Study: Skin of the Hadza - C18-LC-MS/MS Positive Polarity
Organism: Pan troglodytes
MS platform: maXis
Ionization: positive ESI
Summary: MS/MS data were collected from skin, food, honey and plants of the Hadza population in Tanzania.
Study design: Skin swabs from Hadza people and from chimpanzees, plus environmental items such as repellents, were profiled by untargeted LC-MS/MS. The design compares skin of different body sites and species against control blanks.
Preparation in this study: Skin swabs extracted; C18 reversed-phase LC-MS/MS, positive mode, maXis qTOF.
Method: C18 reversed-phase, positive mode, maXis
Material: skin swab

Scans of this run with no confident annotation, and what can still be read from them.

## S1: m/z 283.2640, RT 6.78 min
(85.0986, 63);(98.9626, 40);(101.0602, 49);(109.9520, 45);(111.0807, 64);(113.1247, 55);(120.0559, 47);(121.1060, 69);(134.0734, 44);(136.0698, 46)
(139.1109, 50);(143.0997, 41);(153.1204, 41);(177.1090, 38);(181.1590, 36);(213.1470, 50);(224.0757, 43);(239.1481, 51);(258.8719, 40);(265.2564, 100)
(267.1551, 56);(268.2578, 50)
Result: Best ion formula, uncertain: C18H35O2+. Some main peaks are unassigned, so the spectrum may be mixed.

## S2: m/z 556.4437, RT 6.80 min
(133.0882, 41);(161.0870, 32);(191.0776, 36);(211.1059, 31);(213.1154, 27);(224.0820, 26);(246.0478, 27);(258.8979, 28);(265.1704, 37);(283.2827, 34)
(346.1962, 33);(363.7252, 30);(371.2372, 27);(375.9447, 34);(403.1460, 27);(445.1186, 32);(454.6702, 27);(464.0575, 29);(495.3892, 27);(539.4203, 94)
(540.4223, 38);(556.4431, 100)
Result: Best ion formula, uncertain: C28H62NO9+. Some main peaks are unassigned, so the spectrum may be mixed.

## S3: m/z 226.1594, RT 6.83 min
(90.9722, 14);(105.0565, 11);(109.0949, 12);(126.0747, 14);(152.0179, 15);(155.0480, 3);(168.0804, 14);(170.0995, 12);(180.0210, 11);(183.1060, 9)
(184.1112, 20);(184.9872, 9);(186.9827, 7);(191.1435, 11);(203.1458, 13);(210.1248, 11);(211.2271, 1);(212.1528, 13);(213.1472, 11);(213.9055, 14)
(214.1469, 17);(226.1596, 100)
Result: Best ion formula, uncertain: C16H20N+.

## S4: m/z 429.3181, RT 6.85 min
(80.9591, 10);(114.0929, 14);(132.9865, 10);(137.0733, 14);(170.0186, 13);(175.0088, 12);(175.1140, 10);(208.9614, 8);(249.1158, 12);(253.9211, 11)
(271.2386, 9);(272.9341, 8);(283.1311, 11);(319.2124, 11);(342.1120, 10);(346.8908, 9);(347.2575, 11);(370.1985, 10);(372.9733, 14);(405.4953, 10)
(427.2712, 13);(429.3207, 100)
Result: Best ion formula, uncertain: C22H46NaO6+. Another ion of the same compound would help confirm this.

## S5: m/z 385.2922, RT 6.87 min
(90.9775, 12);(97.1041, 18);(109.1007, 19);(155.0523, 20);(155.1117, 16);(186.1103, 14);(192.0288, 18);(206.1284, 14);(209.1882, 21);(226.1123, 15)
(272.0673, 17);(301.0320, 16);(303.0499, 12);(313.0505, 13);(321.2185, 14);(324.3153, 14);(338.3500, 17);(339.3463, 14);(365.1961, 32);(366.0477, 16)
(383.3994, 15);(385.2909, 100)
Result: Best ion formula, uncertain: C20H42NaO5+. Another ion of the same compound would help confirm this. Some main peaks are unassigned, so the spectrum may be mixed.

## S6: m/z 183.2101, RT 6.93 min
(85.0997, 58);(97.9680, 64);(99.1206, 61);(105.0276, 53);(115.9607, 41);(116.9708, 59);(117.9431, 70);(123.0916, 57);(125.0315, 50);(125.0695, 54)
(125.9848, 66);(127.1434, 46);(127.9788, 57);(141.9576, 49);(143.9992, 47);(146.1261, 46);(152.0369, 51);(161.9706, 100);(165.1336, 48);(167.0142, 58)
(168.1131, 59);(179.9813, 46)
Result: Best ion formula, uncertain: C13H27+. Possibly formed in the source. Some main peaks are unassigned, so the spectrum may be mixed.

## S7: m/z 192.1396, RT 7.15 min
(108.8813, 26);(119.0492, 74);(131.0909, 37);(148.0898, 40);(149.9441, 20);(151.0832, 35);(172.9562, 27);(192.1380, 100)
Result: Best ion formula, uncertain: C12H18NO+.

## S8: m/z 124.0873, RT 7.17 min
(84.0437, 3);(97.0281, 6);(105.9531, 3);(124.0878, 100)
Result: Ion C6H10N3+, likely [M+H]+ of C6H9N3; structure open.

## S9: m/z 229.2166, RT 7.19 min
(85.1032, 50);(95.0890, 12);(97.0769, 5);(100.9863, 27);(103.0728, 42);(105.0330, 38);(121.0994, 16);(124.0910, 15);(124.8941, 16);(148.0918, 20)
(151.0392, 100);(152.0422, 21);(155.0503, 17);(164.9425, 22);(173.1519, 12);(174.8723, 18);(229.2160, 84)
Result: Best ion formula, uncertain: C14H29O2+. A better scan would help confirm this.

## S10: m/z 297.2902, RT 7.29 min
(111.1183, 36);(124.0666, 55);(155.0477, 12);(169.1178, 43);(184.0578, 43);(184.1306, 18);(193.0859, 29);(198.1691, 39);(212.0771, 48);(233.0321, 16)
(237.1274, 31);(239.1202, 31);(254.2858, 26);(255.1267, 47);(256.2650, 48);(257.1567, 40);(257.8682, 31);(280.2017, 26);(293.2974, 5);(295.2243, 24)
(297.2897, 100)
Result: Losses from the precursor: HNCO to 254.2858. Fragments with one fitting formula: 111.1183 C8H15+.

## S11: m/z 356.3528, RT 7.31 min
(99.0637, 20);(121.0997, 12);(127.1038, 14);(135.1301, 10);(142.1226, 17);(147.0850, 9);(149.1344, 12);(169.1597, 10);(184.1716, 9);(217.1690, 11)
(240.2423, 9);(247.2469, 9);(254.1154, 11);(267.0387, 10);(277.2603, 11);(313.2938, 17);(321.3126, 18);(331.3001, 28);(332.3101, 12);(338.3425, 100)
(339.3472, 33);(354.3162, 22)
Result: Composition C22H46NO2+; not identified further.

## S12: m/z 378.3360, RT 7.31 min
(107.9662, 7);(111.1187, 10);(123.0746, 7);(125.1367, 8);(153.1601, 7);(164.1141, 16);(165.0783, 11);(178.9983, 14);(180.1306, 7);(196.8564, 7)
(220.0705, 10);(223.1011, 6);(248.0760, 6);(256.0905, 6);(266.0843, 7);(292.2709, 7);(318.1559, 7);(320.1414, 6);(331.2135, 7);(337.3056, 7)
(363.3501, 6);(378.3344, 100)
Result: Composition C22H45NNaO2+; not identified further. Another ion of the same compound would help confirm this.

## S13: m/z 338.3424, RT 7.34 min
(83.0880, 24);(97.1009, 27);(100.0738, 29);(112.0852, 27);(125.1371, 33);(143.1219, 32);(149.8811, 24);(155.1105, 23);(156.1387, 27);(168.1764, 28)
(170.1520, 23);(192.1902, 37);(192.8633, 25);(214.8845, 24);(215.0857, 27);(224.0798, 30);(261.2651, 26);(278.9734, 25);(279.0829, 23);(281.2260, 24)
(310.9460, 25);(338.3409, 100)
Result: Best ion formula, uncertain: C22H44NO+. Some main peaks are unassigned, so the spectrum may be mixed.

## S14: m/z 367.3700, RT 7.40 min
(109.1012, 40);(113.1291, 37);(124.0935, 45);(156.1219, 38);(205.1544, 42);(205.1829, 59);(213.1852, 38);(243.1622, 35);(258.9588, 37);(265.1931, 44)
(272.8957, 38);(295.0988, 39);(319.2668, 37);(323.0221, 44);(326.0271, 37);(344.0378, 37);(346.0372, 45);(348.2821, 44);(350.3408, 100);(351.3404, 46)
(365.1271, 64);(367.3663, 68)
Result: Best ion formula, uncertain: C23H47N2O+. Some main peaks are unassigned, so the spectrum may be mixed.

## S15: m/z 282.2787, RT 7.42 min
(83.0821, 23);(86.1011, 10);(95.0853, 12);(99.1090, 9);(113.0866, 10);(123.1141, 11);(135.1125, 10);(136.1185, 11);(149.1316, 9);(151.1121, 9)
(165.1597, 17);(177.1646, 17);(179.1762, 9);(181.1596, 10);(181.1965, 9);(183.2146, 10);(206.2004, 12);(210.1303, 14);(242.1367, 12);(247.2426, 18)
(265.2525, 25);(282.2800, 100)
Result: Best ion formula, uncertain: C18H36NO+.

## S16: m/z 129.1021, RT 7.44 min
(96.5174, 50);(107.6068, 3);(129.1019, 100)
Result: Best ion formula, uncertain: C6H13N2O+. A better scan would help confirm this.

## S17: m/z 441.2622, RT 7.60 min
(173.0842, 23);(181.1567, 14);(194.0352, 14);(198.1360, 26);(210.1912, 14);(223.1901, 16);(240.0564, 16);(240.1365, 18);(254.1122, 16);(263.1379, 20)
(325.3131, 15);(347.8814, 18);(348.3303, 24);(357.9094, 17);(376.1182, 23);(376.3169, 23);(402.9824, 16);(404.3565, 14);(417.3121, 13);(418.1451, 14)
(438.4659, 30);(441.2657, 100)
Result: Best ion formula, uncertain: C22H42KO6+. Another ion of the same compound would help confirm this. Some main peaks are unassigned, so the spectrum may be mixed.

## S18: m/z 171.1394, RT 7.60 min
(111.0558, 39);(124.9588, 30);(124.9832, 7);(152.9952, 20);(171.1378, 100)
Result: Best ion formula, uncertain: C10H19O2+. A better scan would help confirm this.

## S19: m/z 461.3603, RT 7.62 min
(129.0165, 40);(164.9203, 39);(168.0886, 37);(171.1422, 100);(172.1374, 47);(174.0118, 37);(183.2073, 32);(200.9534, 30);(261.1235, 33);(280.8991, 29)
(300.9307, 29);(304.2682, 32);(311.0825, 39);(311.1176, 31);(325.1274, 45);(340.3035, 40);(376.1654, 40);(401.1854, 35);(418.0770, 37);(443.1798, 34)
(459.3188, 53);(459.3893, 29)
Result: Best ion formula, uncertain: C24H49N2O6+. Another ion of the same compound would help confirm this. Some main peaks are unassigned, so the spectrum may be mixed.

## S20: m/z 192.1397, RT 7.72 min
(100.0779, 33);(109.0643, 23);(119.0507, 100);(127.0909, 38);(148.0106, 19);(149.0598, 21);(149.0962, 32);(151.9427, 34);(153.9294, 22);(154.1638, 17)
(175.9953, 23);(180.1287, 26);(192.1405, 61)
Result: Composition C12H18NO+; not identified further.

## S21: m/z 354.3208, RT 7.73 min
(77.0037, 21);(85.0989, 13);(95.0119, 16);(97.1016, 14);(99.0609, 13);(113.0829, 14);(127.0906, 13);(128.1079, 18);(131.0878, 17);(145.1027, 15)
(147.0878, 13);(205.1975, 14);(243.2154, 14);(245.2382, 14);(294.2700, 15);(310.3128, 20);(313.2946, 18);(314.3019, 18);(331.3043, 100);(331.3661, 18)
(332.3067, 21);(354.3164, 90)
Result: Fragments with one fitting formula: 145.1027 C11H13+, 97.1016 C7H13+.

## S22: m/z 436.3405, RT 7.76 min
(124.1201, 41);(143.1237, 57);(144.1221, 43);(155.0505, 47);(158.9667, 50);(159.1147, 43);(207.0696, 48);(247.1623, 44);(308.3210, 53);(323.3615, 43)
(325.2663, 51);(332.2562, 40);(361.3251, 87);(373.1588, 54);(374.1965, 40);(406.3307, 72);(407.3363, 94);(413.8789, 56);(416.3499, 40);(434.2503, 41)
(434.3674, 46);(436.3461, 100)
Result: Losses from the precursor: CH2O to 406.3307.
